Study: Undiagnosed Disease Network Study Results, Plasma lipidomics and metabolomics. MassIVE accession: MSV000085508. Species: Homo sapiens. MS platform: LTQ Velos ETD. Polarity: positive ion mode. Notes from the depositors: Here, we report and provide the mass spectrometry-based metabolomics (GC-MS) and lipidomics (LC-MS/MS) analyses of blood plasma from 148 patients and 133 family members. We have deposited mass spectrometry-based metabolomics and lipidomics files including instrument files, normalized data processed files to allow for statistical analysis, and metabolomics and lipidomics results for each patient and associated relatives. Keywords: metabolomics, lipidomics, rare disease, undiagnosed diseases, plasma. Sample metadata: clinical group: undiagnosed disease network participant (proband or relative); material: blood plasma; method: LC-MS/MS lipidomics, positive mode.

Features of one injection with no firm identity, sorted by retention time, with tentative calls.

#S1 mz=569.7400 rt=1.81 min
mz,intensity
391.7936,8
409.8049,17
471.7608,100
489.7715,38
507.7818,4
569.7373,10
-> Likely inorganic or metal-containing ion.

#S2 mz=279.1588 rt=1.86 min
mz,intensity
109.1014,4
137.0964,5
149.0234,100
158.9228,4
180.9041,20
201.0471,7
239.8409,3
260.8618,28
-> Fragments: 149.0234 C8H5O3+, 137.0964 C9H13O+. Ion C16H23O4+, likely [M+H]+ of C16H22O4; structure open.
Ranked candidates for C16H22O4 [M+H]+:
Dibutyl phthalate, CCCCOC(=O)c1ccccc1C(=O)OCCCC, p=0.30
MEHP, CCCCC(CC)COC(=O)c1ccccc1C(=O)O, p=0.11
Diisobutyl phthalate, CC(C)COC(=O)c1ccccc1C(=O)OCC(C)C, p=0.10
Octyl hydrogen phthalate, CCCCCCCCOC(=O)c1ccccc1C(=O)O, p=0.06
not listed, p=0.43

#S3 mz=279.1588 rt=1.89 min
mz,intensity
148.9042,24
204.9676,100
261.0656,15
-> Tentative composition C16H23O4+. This scan alone may not settle the call. Much of the strong signal is not assigned to this ion.

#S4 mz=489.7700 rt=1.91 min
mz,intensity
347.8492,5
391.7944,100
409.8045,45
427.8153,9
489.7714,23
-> Likely inorganic or metal-containing ion.

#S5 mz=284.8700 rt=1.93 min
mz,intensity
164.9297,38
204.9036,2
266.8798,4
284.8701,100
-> Likely inorganic or metal-containing ion.

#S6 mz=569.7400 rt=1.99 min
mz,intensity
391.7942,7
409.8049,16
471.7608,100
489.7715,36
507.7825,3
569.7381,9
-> Likely inorganic or metal-containing ion.

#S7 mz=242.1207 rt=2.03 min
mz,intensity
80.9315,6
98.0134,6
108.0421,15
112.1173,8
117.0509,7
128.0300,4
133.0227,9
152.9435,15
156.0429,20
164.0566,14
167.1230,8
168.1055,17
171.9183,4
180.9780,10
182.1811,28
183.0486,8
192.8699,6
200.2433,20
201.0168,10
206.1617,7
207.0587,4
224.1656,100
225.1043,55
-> Tentative composition C12H20NO2S+. This scan alone may not settle the call. Much of the strong signal is not assigned to this ion.

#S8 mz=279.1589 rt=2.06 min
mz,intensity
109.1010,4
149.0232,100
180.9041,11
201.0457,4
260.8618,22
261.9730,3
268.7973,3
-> Ion C16H23O4+, likely [M+H]+ of C16H22O4; structure open. Likely class: Benzene and substituted derivatives.
Ranked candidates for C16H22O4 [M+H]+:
Dibutyl phthalate, CCCCOC(=O)c1ccccc1C(=O)OCCCC, p=0.30
MEHP, CCCCC(CC)COC(=O)c1ccccc1C(=O)O, p=0.11
Diisobutyl phthalate, CC(C)COC(=O)c1ccccc1C(=O)OCC(C)C, p=0.10
Octyl hydrogen phthalate, CCCCCCCCOC(=O)c1ccccc1C(=O)O, p=0.06
not listed, p=0.43

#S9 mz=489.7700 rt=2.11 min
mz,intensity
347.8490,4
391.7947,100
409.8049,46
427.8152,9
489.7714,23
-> Likely inorganic or metal-containing ion.

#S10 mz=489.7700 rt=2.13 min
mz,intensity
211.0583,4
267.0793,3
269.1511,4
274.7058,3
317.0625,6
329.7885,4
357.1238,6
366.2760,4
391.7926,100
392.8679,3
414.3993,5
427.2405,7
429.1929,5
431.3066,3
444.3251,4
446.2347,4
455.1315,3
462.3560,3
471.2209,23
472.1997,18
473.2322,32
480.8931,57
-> Likely inorganic or metal-containing ion. This scan alone may not settle the call.

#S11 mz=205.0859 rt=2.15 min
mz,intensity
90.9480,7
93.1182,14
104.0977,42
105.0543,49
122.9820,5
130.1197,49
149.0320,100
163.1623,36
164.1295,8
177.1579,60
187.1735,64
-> Tentative composition C12H13O3+. This scan alone may not settle the call. Much of the strong signal is not assigned to this ion.

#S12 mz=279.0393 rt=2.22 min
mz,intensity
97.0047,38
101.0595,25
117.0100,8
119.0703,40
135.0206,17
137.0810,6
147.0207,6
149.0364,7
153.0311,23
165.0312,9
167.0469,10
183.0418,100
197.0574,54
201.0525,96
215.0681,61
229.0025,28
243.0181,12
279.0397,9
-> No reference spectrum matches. Ranked ion formulas (unconfirmed): C6H17O8P2+ (score 0.27, explains 99%). Precursor loses 2 H2O to 243.0181. By mass alone: 137.0810 C5H13O4+, 119.0703 C5H11O3+, 101.0595 C5H9O2+.

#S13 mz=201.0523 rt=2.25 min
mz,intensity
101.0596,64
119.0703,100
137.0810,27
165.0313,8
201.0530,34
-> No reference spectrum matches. Ranked ion formulas (unconfirmed): C5H14O6P+ (score 0.65, explains 88%). The first would be C5H13O6P as [M+H]+. By mass alone: 137.0810 C5H13O4+, 119.0703 C5H11O3+, 101.0596 C5H9O2+.

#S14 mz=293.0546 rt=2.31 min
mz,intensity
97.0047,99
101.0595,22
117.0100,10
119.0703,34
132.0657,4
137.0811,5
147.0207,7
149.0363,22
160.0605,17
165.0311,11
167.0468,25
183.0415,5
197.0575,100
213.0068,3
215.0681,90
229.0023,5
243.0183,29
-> Likely inorganic or metal-containing ion. This scan alone may not settle the call.

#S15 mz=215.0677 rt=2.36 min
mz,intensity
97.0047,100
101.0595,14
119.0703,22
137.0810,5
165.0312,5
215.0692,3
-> Main product ions: 119.0703 C5H11O3+, 97.0047 CH6O3P+. Tentative composition C6H16O6P+.

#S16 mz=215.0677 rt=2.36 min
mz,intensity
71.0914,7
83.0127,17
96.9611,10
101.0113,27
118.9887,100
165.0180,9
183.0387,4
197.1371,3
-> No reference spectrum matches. Ranked ion formulas (unconfirmed): C6H16O6P+ (score 0.35, explains 40%). By mass alone: 83.0127 C4H3O2+.

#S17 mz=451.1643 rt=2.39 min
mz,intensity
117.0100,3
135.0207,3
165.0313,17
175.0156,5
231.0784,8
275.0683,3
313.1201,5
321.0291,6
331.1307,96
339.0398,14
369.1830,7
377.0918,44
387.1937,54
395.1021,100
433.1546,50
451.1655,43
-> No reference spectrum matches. Ranked ion formulas (unconfirmed): C19H33O8P2+ (score 0.35, explains 100%). Precursor loses H2O to 433.1546, C4H8 to 395.1021.

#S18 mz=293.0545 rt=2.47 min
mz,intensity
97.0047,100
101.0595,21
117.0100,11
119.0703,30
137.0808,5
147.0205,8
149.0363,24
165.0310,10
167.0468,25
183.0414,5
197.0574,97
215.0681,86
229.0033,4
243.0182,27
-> Likely inorganic or metal-containing ion. This scan alone may not settle the call.

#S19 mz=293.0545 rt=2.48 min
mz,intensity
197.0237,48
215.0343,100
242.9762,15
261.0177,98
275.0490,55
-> Likely inorganic or metal-containing ion. This scan alone may not settle the call.
